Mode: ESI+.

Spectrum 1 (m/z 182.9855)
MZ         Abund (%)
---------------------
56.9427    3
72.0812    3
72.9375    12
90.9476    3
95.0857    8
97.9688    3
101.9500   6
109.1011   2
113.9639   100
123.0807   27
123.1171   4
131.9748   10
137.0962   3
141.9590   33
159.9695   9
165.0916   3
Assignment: Reads as inorganic or metal-containing ion. Retention 4.1 min.

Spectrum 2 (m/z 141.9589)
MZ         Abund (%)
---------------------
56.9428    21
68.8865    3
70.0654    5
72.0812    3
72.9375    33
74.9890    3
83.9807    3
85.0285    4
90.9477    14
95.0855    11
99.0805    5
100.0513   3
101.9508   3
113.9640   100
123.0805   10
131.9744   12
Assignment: Reads as inorganic or metal-containing ion. Retention 4.5 min.

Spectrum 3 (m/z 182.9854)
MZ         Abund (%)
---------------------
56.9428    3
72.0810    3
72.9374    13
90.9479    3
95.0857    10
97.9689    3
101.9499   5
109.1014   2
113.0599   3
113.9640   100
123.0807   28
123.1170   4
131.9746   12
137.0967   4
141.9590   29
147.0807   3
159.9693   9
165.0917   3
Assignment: Reads as inorganic or metal-containing ion. Retention 4.8 min.

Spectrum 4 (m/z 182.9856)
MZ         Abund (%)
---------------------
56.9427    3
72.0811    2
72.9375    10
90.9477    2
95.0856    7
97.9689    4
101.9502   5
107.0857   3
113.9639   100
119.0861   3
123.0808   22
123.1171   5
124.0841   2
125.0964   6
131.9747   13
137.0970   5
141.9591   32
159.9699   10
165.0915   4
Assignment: Reads as inorganic or metal-containing ion. Retention 4.3 min.

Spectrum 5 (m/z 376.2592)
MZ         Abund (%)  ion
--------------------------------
57.0704    4          C4H9+ (*C(C)(C)C)
209.1284   5          C11H17N2O2+
210.1115   1
248.0851   1
275.1769   1          C16H23N2O2+ (*c1cc(NC(=O)C(C)(C)C)cc(NC(=O)C(C)(C)C)c1)
292.2024   4          C16H26N3O2+ (*Nc1cc(NC(=O)C(C)(C)C)cc(NC(=O)C(C)(C)C)c1)
293.1858   12         C16H25N2O3+ loss of C5H9N
302.1865   14         C17H24N3O2+ loss of C4H10O
303.1884   1
358.2481   2
376.2597   100        C21H34N3O3+ precursor
Assignment: [M+H]+ of C21H33N3O3, probably CC(C)(C)C(=O)Nc1cc(NC(=O)C(C)(C)C)cc(NC(=O)C(C)(C)C)c1. Retention 4.9 min.
Structure candidates for C21H33N3O3 [M+H]+, most likely first: CC(C)(C)C(=O)Nc1cc(NC(=O)C(C)(C)C)cc(NC(=O)C(C)(C)C)c1 76%; none of these 24%

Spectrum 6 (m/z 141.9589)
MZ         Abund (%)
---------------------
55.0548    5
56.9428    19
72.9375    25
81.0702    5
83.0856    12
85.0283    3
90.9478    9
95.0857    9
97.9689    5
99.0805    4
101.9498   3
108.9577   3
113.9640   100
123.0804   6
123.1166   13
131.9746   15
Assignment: Probably not a sample metabolite as such: iron adduct ion, FeC3H4NO2+. Retention 4.3 min.

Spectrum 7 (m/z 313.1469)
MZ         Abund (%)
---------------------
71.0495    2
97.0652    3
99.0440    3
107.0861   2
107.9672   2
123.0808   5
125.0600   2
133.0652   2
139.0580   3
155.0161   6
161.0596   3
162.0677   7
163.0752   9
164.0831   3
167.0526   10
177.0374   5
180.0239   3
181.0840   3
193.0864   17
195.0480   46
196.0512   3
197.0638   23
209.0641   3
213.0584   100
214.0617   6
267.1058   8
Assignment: Ranked ion formulas (unconfirmed): C16H25O4S+ 0.76. Top candidate: [M+H]+ of C16H24O4S. Under C16H25O4S+: fragments: 267.1058 C14H19O3S+, 213.0584 C10H13O3S+, 197.0638 C10H13O2S+, 195.0480 C10H11O2S+, 193.0864 C11H13O3+, 167.0526 C9H11OS+, 163.0752 C10H11O2+, 155.0161 C7H7O2S+. Retention 4.3 min.

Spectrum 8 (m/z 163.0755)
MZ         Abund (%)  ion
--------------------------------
51.9117    3
66.9711    3
105.0336   100        C7H5O+ loss of C3H6O
116.0710   19
130.1692   3
163.0754   35         C10H11O2+ precursor
Assignment: C10H11O2+; most likely C10H10O2 as [M+H]+. No structure assigned. Retention 4.2 min.
Structure candidates for C10H10O2 [M+H]+, most likely first: 1-hexa-1,3,5-triynoxybutan-2-ol, C#CC#CC#COCC(O)CC 18%; Allyl benzoate, C=CCOC(=O)c1ccccc1 13%; Benzoylacetone, CC(=O)CC(=O)c1ccccc1 8%; none of these 61%

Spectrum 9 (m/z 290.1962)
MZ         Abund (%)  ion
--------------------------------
57.0340    7          C3H5O+
59.0496    8          C3H7O+
74.0968    9
81.0701    7          C6H9+
85.0650    10         C5H9O+
95.0857    13         C7H11+
97.0650    24         C6H9O+
97.1017    6          C7H13+
99.0439    14         C5H7O2+
99.0805    10         C6H11O+
101.0600   36         C5H9O2+
109.0649   16         C7H9O+
111.0445   14         C6H7O2+
113.0594   11         C6H9O2+
121.1015   21         C9H13+
123.0807   30
127.0755   41         C7H11O2+
129.0549   7          C6H9O3+
139.1122   21         C9H15O+
141.0914   8          C8H13O2+
167.1067   19
169.0862   100
185.1174   8          C10H17O3+
209.1170   9          C12H17O3+ loss of C2H11NO2
220.1072   6
227.1282   12         C12H19O4+ loss of C2H9NO
237.1109   6
242.2479   9
Assignment: C14H28NO5+; most likely C14H24O5 as [M+NH4]+. No structure assigned. Retention 4.6 min.

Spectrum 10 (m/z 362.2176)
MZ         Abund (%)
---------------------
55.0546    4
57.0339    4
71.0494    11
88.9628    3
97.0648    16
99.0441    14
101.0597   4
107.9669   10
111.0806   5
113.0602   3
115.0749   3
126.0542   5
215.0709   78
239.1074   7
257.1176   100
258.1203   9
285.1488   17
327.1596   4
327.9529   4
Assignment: Best ion formula, uncertain: C17H32NO7+. This scan alone may not settle the call. Some main peaks are unassigned, so the spectrum may be mixed. Retention 4.8 min.

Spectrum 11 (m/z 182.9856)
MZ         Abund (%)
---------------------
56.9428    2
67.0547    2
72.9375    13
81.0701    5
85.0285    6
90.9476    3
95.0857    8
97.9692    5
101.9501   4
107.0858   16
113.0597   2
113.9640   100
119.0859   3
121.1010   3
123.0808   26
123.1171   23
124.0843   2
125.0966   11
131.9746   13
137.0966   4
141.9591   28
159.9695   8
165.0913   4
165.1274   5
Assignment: Probably not a sample metabolite as such: iron adduct ion, FeC5H7N2O2+. Retention 4.5 min.

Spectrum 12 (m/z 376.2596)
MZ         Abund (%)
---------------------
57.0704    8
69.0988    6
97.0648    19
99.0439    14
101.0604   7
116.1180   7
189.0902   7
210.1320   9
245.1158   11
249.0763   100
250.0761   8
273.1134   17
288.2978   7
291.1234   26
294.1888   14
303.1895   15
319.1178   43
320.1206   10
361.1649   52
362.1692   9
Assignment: Ion formula C21H34N3O3+; adduct and structure open. This scan alone may not settle the call. Some main peaks are unassigned, so the spectrum may be mixed. Retention 4.9 min.

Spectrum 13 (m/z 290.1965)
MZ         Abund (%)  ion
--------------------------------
57.0340    6          C3H5O+
81.0700    9          C6H9+
83.0856    11         C6H11+
95.0494    9          C6H7O+
95.0857    12         C7H11+
97.0650    23         C6H9O+
97.1017    8          C7H13+
99.0442    10         C5H7O2+
99.0805    8          C6H11O+
101.0597   25         C5H9O2+
109.0651   13         C7H9O+
111.0440   16         C6H7O2+
111.0806   7          C7H11O+
113.0599   8          C6H9O2+
115.0757   8          C6H11O2+
121.1016   18         C9H13+
123.0807   13
123.1173   11         C9H15+
125.0596   5          C7H9O2+
127.0759   34         C7H11O2+
135.1167   6          C10H15+
139.1121   14         C9H15O+
167.1072   18
169.0862   100
190.0867   6
227.1282   14         C12H19O4+ loss of C2H9NO
231.1019   6
237.1135   5
Assignment: C14H28NO5+; most likely C14H24O5 as [M+NH4]+. No structure assigned. Retention 4.3 min.

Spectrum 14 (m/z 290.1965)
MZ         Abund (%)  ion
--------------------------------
81.0704    8          C6H9+
95.0856    12         C7H11+
97.0649    19         C6H9O+
99.0444    13         C5H7O2+
99.0808    15         C6H11O+
101.0599   43         C5H9O2+
109.0652   13         C7H9O+
109.1015   9          C8H13+
111.0441   15         C6H7O2+
111.0809   8          C7H11O+
113.0594   8          C6H9O2+
115.0755   9          C6H11O2+
121.1016   13         C9H13+
123.0805   22
123.1169   11         C9H15+
124.0760   10
124.0850   8
125.0964   8          C8H13O+
127.0756   36         C7H11O2+
139.1120   18         C9H15O+
149.1331   8          C11H17+
157.1223   8          C9H17O2+
167.1073   21
167.1439   9          C11H19O+
169.0862   100
195.1026   8          C11H15O3+ loss of C3H13NO2
226.1805   7          C13H24NO2+ loss of CH2O2 + H2O
227.1286   16         C12H19O4+ loss of C2H9NO
Assignment: C14H28NO5+; most likely C14H24O5 as [M+NH4]+. No structure assigned. Retention 4.2 min.

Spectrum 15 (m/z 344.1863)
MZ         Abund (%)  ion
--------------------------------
74.0967    14         C4H12N+
95.0856    12         C7H11+
97.0649    28         C6H9O+
99.0443    18         C5H7O2+
101.0600   14         C5H9O2+
105.0331   7          C7H5O+
107.0855   7          C8H11+
107.9670   13
109.0650   10         C7H9O+
109.1018   9          C8H13+
111.0444   10         C6H7O2+
111.0805   12         C7H11O+
113.0596   11         C6H9O2+
115.0753   10         C6H11O2+
119.0862   7          C9H11+
121.1015   11         C9H13+
123.0807   24
125.0599   9          C7H9O2+
125.0960   8          C8H13O+
137.0968   7          C9H13O+
139.1118   7          C9H15O+
141.0912   7          C8H13O2+
149.0597   9          C9H9O2+
155.1068   7          C9H15O2+
183.1022   8          C10H15O3+
302.7261   7
317.1942   100
318.1985   28
Assignment: Ion formula C20H26NO4+; adduct and structure open. This scan alone may not settle the call. Retention 4.2 min.

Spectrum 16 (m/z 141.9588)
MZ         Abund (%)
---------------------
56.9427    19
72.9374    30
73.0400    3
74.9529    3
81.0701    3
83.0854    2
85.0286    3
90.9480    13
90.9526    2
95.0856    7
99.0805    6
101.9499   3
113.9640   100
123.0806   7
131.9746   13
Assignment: Probably not a sample metabolite as such: iron adduct ion, FeC3H4NO2+. Retention 4.2 min.

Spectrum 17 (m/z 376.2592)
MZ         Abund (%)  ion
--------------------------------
57.0704    5          C4H9+ (*C(C)(C)C)
64.0081    1
109.9629   1
164.1271   1
192.0400   1          C8H6N3O3+
209.1288   7          C11H17N2O2+
247.2618   1
275.1768   2          C16H23N2O2+ (*c1cc(NC(=O)C(C)(C)C)cc(NC(=O)C(C)(C)C)c1)
291.3013   1
292.2021   5          C16H26N3O2+ (*Nc1cc(NC(=O)C(C)(C)C)cc(NC(=O)C(C)(C)C)c1)
293.1847   11
294.1893   4
302.1870   18         C17H24N3O2+ loss of C4H10O
303.1895   6
304.1916   1
358.2484   4          C21H32N3O2+ loss of H2O
359.2483   1
376.2598   100        C21H34N3O3+ precursor
Assignment: [M+H]+ of C21H33N3O3, probably CC(C)(C)C(=O)Nc1cc(NC(=O)C(C)(C)C)cc(NC(=O)C(C)(C)C)c1. Class: Benzene and substituted derivatives. Retention 4.9 min.
Structure candidates for C21H33N3O3 [M+H]+, most likely first: CC(C)(C)C(=O)Nc1cc(NC(=O)C(C)(C)C)cc(NC(=O)C(C)(C)C)c1 76%; none of these 24%

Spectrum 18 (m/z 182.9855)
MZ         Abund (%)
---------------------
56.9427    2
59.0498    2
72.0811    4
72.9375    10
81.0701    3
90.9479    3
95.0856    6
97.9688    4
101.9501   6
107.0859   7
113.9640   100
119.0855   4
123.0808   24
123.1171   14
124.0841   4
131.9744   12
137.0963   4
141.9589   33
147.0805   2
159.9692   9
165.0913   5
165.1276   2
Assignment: Reads as inorganic or metal-containing ion. Retention 4.4 min.

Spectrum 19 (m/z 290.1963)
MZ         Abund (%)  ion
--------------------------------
69.0701    7          C5H9+
95.0493    8          C6H7O+
95.0860    6          C7H11+
97.0649    22         C6H9O+
99.0444    18         C5H7O2+
99.0804    8          C6H11O+
101.0598   21         C5H9O2+
107.0861   8          C8H11+
109.0648   16         C7H9O+
111.0444   12         C6H7O2+
113.0603   11         C6H9O2+
115.0759   8          C6H11O2+
121.1020   10         C9H13+
123.0809   14
123.1169   10         C9H15+
124.0763   13
125.0605   5          C7H9O2+
125.0970   6          C8H13O+
127.0755   28         C7H11O2+
139.1124   15         C9H15O+
149.1333   6          C11H17+
167.1070   12
169.0862   100
185.1171   5          C10H17O3+
227.1277   18         C12H19O4+ loss of C2H9NO
Assignment: C14H28NO5+; most likely C14H24O5 as [M+NH4]+. No structure assigned. Retention 4.3 min.

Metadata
Source: Homo sapiens
Acquired on: Q Exactive
Study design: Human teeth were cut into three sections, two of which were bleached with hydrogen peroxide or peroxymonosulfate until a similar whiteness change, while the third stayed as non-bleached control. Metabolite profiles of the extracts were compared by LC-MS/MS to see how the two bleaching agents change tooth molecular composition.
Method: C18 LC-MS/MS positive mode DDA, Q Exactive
Treatment: peroxymonosulfate bleaching
Material: tooth crown (enamel and dentin)
Data set: phase 3 300 human teeth samples
